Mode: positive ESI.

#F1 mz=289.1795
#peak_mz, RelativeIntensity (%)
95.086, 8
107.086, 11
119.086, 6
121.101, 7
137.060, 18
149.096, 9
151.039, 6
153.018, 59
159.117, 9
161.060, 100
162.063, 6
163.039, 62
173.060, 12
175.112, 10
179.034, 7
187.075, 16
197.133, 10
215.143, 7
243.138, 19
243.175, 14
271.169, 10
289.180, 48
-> Ion C18H25O3+, likely [M+H]+ of C18H24O3; structure open. Retention 3.7 min.
Assigned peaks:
- 289.180 = C18H25O3+ precursor
- 271.169 = C18H23O2+ (loss of H2O)
- 243.175 = C17H23O+ (loss of CH2O2)
- 243.138 = C16H19O2+ (loss of C2H6O)
- 215.143 = C15H19O+ (loss of C3H6O2)
- 197.133 = C15H17+ (loss of C3H8O3)
- 187.075 = C12H11O2+ (loss of C6H14O)
- 175.112 = C12H15O+ (loss of C6H10O2)
- 173.060 = C11H9O2+ (loss of C7H16O)
- 163.039 = C9H7O3+ (loss of C9H18)
- 161.060 = C10H9O2+ (loss of C8H16O)
- 159.117 = C12H15+ (loss of C6H10O3)
- 151.039 = C8H7O3+ (loss of C10H18)
- 149.096 = C10H13O+ (loss of C8H12O2)
- 137.060 = C8H9O2+ (loss of C10H16O)
- 121.101 = C9H13+ (loss of C9H12O3)
- 119.086 = C9H11+ (loss of C9H14O3)
- 107.086 = C8H11+ (loss of C10H14O3)
- 95.086 = C7H11+ (loss of C11H14O3)
Structure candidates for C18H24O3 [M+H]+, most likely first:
- CCCCCCCC=CC(=O)C=Cc1ccc(O)c(O)c1 (in silico) (13%)
- something else (87%)

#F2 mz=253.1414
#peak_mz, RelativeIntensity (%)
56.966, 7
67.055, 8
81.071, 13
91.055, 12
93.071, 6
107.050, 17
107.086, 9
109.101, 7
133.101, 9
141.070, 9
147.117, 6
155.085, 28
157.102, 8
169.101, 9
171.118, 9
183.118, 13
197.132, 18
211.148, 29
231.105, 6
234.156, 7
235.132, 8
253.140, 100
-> Neutral losses: H2O to 235.132. Fragments with one fitting formula: 109.101 C8H13+, 81.071 C6H9+. Formula: undetermined. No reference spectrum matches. Retention 3.8 min.

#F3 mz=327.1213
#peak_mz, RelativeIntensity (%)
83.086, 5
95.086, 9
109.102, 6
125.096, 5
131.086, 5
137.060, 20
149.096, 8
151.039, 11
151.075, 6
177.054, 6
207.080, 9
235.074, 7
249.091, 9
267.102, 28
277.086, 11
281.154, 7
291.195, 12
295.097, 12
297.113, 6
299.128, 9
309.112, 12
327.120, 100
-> Neutral losses: H2O to 309.112, CO to 299.128, CH4O to 295.097, C2H4O2 to 267.102. Fragments with one fitting formula: 149.096 C10H13O+, 131.086 C10H11+, 125.096 C8H13O+, 109.102 C8H13+, 95.086 C7H11+, 83.086 C6H11+. Formula: undetermined. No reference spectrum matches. Retention 3.8 min.

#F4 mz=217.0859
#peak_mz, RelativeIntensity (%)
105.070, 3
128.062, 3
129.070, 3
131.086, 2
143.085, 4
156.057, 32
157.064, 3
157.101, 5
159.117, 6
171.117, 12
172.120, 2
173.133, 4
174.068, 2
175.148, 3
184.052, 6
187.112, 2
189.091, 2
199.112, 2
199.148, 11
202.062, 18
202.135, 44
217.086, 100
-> Ion formula C13H13O3+; adduct and structure open. Retention 3.8 min.

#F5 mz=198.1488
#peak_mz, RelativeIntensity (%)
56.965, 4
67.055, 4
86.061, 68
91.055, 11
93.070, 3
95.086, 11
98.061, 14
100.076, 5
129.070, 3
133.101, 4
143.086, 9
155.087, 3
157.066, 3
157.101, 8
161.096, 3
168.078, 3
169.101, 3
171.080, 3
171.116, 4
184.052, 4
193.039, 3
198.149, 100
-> Ion formula C11H20NO2+; adduct and structure open. This scan alone may not settle the call. Retention 3.9 min.
Assigned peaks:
- 198.149 = C11H20NO2+ precursor
- 133.101 = C10H13+ (loss of CH7NO2)
- 100.076 = C5H10NO+ (loss of C6H10O)
- 98.061 = C5H8NO+ (loss of C6H12O)
- 95.086 = C7H11+ (loss of C4H9NO2)
- 93.070 = C7H9+ (loss of C4H11NO2)
- 91.055 = C7H7+ (loss of C4H13NO2)
- 86.061 = C4H8NO+ (loss of C7H12O)
- 67.055 = C5H7+ (loss of C6H13NO2)

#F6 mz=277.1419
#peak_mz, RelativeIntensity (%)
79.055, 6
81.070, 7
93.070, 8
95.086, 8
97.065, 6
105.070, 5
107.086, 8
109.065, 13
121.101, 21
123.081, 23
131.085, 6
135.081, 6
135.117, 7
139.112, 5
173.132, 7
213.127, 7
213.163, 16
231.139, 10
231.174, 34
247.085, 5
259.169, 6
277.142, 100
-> Ion C14H22NaO4+, likely [M+Na]+ of C14H22O4; structure open. Retention 3.9 min.
Assigned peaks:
- 277.142 = C14H22NaO4+ precursor
- 173.132 = C13H17+ (loss of CH5NaO4)
- 139.112 = C9H15O+ (loss of C5H7NaO3)
- 135.117 = C10H15+ (loss of C4H7NaO4)
- 135.081 = C9H11O+ (loss of C5H11NaO3)
- 131.085 = C10H11+ (loss of C4H11NaO4)
- 123.081 = C8H11O+ (loss of C6H11NaO3)
- 121.101 = C9H13+ (loss of C5H9NaO4)
- 109.065 = C7H9O+ (loss of C7H13NaO3)
- 107.086 = C8H11+ (loss of C6H11NaO4)
- 105.070 = C8H9+ (loss of C6H13NaO4)
- 97.065 = C6H9O+ (loss of C8H13NaO3)
- 95.086 = C7H11+ (loss of C7H11NaO4)
- 93.070 = C7H9+ (loss of C7H13NaO4)
- 81.070 = C6H9+ (loss of C8H13NaO4)
- 79.055 = C6H7+ (loss of C8H15NaO4)

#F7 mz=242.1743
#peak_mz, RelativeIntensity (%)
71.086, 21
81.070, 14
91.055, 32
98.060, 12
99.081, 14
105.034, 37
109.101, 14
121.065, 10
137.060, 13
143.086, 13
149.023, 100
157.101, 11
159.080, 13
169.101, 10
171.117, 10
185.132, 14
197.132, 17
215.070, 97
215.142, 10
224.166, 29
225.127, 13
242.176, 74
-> Fragments with one fitting formula: 109.101 C8H13+, 99.081 C6H11O+, 98.060 C5H8NO+, 81.070 C6H9+. Formula: undetermined. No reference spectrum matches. Retention 4.0 min.

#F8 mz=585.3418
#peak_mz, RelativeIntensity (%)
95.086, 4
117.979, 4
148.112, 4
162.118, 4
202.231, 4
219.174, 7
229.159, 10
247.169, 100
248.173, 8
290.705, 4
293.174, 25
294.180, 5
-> Ion formula probably C34H49O8+. Retention 4.1 min.
Assigned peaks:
- 247.169 = C16H23O2+
- 229.159 = C16H21O+
- 219.174 = C15H23O+
- 95.086 = C7H11+

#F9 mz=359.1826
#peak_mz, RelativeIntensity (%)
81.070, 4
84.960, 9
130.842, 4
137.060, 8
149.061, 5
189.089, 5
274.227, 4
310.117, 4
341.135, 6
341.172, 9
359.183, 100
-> Ion formula probably C19H28NaO5+. Retention 4.1 min.
Assigned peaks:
- 359.183 = C19H28NaO5+ precursor
- 341.172 = C19H26NaO4+ (loss of H2O)
- 189.089 = C10H14NaO2+ (loss of C9H14O3)
- 149.061 = C9H9O2+
- 137.060 = C8H9O2+
- 81.070 = C6H9+

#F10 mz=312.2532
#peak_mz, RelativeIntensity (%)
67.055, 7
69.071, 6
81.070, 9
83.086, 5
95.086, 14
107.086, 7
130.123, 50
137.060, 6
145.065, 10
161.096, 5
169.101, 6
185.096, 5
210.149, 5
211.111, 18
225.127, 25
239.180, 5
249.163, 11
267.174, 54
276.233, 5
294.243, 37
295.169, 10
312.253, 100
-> Ion formula probably C18H34NO3+. Retention 4.1 min.
Assigned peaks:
- 312.253 = C18H34NO3+ precursor
- 294.243 = C18H32NO2+ (loss of H2O)
- 276.233 = C18H30NO+ (loss of 2 H2O)
- 210.149 = C12H20NO2+ (loss of C6H14O)
- 169.101 = C13H13+ (loss of C5H21NO3)
- 161.096 = C11H13O+ (loss of C7H21NO2)
- 145.065 = C10H9O+ (loss of C8H25NO2)
- 137.060 = C8H9O2+ (loss of C10H25NO)
- 130.123 = C7H16NO+ (loss of C11H18O2)
- 107.086 = C8H11+
- 95.086 = C7H11+
- 83.086 = C6H11+
- 81.070 = C6H9+
- 69.071 = C5H9+
- 67.055 = C5H7+

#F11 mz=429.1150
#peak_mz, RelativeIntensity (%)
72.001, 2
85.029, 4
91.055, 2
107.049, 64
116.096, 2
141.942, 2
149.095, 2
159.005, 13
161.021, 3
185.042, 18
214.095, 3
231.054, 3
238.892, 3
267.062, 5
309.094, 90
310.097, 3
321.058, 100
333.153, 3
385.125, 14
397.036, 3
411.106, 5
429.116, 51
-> Ion formula probably C20H22NaO9+. Retention 4.1 min.
Assigned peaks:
- 429.116 = C20H22NaO9+ precursor
- 411.106 = C20H20NaO8+ (loss of H2O)
- 385.125 = C19H22NaO7+ (loss of CO2)
- 321.058 = C13H14NaO8+ (loss of C7H8O)
- 185.042 = C6H10NaO5+
- 159.005 = C7H4NaO3+
- 107.049 = C7H7O+

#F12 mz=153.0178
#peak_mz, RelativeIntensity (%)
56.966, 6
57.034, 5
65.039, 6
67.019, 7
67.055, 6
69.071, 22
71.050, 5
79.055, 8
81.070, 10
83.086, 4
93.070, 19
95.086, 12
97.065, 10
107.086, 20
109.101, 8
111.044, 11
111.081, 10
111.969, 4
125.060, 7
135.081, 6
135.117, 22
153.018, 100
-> Neutral losses: C3H2O3 to 67.019. Formula: undetermined. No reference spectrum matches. Retention 4.1 min.

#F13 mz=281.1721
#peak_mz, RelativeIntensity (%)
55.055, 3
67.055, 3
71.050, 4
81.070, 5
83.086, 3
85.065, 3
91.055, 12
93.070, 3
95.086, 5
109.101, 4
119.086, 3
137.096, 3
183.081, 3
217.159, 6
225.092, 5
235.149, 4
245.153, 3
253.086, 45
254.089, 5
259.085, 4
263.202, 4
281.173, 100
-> Ion formula probably C14H26NaO4+. The call may need more than this one scan. Retention 4.1 min.

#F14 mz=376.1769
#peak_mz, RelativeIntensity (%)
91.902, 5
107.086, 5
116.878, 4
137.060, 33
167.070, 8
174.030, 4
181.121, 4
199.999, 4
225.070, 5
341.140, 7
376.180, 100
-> Fragments with one fitting formula: 107.086 C8H11+. Formula: undetermined. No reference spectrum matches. Retention 4.2 min.

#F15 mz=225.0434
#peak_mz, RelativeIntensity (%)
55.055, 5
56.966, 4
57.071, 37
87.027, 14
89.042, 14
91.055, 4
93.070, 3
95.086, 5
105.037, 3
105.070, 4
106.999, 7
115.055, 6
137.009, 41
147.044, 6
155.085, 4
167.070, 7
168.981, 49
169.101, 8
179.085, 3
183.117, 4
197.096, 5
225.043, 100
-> Ion formula probably C8H17OS3+. Retention 4.2 min.
Assigned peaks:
- 225.043 = C8H17OS3+ precursor
- 168.981 = C4H9OS3+ (loss of C4H8)
- 137.009 = C4H9OS2+ (loss of C4H8S)
- 106.999 = C3H7S2+ (loss of C5H10OS)
- 105.070 = C8H9+ (loss of H8OS3)
- 105.037 = C4H9OS+ (loss of C4H8S2)
- 95.086 = C7H11+ (loss of CH6OS3)
- 93.070 = C7H9+ (loss of CH8OS3)
- 91.055 = C7H7+ (loss of CH10OS3)
- 89.042 = C4H9S+ (loss of C4H8OS2)
- 87.027 = C4H7S+ (loss of C4H10OS2)
- 57.071 = C4H9+ (loss of C4H8OS3)
- 55.055 = C4H7+ (loss of C4H10OS3)
Structure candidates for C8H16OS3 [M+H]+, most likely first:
- CC1(C)CS(=O)CC(C)(C)SS1 (in silico) (8%)
- Foetisulfide A, CCC(C)SSCC=C[S+](C)[O-] (5%)
- CC1(C)CS(=O)C(C)(C)CSS1 (in silico) (4%)
- CC1(C)CSSCC(C)(C)S1=O (in silico) (3%)
- something else (80%)

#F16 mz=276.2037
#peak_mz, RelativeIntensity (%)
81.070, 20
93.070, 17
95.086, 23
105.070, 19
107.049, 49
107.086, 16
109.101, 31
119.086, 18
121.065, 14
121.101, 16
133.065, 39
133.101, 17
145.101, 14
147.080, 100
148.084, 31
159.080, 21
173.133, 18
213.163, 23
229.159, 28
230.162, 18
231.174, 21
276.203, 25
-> Ion formula probably C18H27O2+. What was isolated is the M+1 isotope of that ion. Retention 4.2 min.

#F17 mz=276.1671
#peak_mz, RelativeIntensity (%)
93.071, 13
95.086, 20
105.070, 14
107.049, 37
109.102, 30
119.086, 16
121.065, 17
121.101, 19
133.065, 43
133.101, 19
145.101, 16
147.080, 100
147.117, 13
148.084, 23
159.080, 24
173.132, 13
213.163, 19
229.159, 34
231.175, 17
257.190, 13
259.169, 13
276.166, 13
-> Fragments with one fitting formula: 147.117 C11H15+, 133.101 C10H13+, 121.101 C9H13+, 121.065 C8H9O+, 119.086 C9H11+, 109.102 C8H13+, 107.049 C7H7O+, 105.070 C8H9+, 95.086 C7H11+, 93.071 C7H9+. Formula: undetermined. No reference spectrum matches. Retention 4.2 min.

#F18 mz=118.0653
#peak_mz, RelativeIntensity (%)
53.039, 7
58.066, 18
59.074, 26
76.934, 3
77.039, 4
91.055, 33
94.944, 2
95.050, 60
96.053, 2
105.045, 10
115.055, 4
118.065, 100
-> Ion formula C8H8N+; adduct and structure open. Retention 4.2 min.

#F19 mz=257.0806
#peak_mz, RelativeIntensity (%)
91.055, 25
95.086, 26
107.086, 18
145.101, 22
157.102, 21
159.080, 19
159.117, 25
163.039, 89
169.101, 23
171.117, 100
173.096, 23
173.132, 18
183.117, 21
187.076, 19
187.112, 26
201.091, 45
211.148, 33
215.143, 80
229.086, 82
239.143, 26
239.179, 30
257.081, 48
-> Ion formula probably C15H13O4+. Retention 4.3 min.

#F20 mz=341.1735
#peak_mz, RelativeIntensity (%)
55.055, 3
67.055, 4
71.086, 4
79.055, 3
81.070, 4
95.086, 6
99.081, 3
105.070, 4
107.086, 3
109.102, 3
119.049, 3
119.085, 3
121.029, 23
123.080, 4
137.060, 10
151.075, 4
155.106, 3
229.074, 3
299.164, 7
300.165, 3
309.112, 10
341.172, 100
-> Neutral losses: C2H2O to 299.164. Fragments with one fitting formula: 123.080 C8H11O+, 109.102 C8H13+, 107.086 C8H11+, 105.070 C8H9+, 99.081 C6H11O+, 95.086 C7H11+, 81.070 C6H9+, 79.055 C6H7+, 71.086 C5H11+, 67.055 C5H7+. Formula: undetermined. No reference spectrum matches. Retention 4.4 min.

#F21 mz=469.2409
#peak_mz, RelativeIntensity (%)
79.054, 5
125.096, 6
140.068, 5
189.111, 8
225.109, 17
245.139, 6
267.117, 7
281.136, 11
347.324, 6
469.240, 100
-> Ion formula C22H38NaO9+; adduct and structure open. Retention 4.5 min.

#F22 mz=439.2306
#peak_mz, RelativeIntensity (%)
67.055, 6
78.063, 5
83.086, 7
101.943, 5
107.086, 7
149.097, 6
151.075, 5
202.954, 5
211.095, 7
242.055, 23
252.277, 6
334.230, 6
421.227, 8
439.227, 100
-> Fragments with one fitting formula: 149.097 C10H13O+, 107.086 C8H11+, 83.086 C6H11+. Formula: undetermined. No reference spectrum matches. Retention 4.5 min.

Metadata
Instrument: Q Exactive
Run type: blank
Method: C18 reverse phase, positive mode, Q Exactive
Study: ONR Primary - Stool and Plasma
Repository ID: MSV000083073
